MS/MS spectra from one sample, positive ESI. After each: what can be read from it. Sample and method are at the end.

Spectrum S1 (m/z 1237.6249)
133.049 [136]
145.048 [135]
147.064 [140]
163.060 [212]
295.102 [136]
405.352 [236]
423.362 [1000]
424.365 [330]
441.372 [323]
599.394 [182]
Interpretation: Tentatively CC1OC(OC2C(OC3C(OC4CCC5(C)C(CCC6(C)C5CC=C5C7CC(C)(C)CC(OC8OCC(O)C(O)C8OC8OC(CO)C(O)C(O)C8O)C7(C)CCC56C)C4(C)CO)OC(C(=O)O)C(O)C3O)OC(CO)C(O)C2O)C(O)C(O)C1O or a related isomer (C59H96O27, [M+H]+). (p = 0.52). RT 278 s.
Ranked candidates for C59H96O27 [M+H]+: CC1OC(OC2C(OC3C(C(=O)O)OC(OC4CCC5(C)C(CCC6(C)C5CCC57OCC8(CCC(C)(C)CC85)C(O)CC67C)C4(C)C)C(OC4OC(CO)C(OC5OC(CO)C(O)C5O)C(O)C4O)C3O)OC(CO)C(O)C2O)C(O)C(O)C1O 7%; CC1OC(OC2C(OC3C(O)C(C(=O)O)OC(OC4CCC5(C)C(CCC6(C)C5CCC57OCC8(CCC(C)(C)CC85)C(O)CC67C)C4(C)C)C3OC3OC(CO)C(OC4OCC(O)C(O)C4O)C(O)C3O)OC(CO)C(O)C2O)C(O)C(O)C1O 6%; CC1OC(OC2C(OC3C(OC4CCC5(C)C(CCC6(C)C5CC=C5C7CC(C)(C)CC(OC8OCC(O)C(O)C8OC8OC(CO)C(O)C(O)C8O)C7(C)CCC56C)C4(C)CO)OC(C(=O)O)C(O)C3O)OC(CO)C(O)C2O)C(O)C(O)C1O 4%; none of these 83%
Peak formulas, by exact mass: m/z 133.049 C5H9O4+; m/z 145.048 C6H9O4+; m/z 147.064 C6H11O4+; m/z 163.060 C6H11O5+; m/z 295.102 C11H19O9+; m/z 405.352 C30H45+; m/z 423.362 C30H47O+; m/z 441.372 C30H49O2+

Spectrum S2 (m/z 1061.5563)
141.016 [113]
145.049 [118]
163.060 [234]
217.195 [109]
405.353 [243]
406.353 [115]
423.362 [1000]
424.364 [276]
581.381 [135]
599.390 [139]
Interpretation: Likely formula C52H84O22 ([M+H]+, ion C52H85O22+). (p = 0.83). RT 342 s.
Peak formulas, by exact mass: m/z 141.016 C6H5O4+; m/z 145.049 C6H9O4+; m/z 163.060 C6H11O5+; m/z 217.195 C16H25+; m/z 405.353 C23H49O5+; m/z 423.362 C30H47O+; m/z 599.390 C36H55O7+

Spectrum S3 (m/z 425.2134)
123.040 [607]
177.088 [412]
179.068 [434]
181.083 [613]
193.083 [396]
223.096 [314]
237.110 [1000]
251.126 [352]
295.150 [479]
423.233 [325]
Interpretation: Likely formula C20H34O8 ([M+Na]+, ion C20H34NaO8+). (p = 0.84). RT 581 s.
Peak formulas, by exact mass: m/z 177.088 C9H14NaO2+; m/z 251.126 C14H19O4+; m/z 295.150 C14H24NaO5+

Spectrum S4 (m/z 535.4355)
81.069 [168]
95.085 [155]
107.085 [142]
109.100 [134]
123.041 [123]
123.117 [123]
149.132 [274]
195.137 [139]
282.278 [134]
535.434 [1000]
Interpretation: By mass alone: 149.132 C11H17+, 123.117 C9H15+, 109.100 C8H13+, 107.085 C8H11+, 95.085 C7H11+, 81.069 C6H9+. No confident formula. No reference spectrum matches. RT 586 s.

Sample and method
Source given for the study: food metagenome
Mass spectrometer: maXis
This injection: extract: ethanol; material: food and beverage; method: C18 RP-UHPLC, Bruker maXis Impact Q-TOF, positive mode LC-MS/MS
Project: Global Foodomics dataset 3500
